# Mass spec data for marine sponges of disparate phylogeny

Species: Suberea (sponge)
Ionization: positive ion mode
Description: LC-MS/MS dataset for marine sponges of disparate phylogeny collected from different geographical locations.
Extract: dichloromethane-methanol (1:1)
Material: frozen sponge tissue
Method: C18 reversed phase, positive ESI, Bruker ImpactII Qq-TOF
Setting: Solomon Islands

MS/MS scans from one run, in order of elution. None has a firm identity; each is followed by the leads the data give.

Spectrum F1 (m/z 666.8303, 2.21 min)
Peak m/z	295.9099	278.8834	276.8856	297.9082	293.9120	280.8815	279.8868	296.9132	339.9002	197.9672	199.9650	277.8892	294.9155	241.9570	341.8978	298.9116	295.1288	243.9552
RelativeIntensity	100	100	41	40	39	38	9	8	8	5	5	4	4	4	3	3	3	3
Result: Reads as inorganic or metal-containing ion.

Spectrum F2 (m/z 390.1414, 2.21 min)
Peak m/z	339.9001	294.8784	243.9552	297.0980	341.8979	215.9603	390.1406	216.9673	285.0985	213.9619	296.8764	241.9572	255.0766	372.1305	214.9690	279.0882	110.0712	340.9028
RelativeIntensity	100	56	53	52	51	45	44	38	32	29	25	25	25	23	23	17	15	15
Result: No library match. No formula scored well. Neutral losses: H2O to 372.1305. By mass alone: 110.0712 C5H8N3+. Possible markers: 110.0712 (histidine immonium).

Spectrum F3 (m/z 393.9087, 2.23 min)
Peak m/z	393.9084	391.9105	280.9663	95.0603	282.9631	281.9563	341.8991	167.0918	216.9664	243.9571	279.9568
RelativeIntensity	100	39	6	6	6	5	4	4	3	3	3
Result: Reads as inorganic or metal-containing ion.
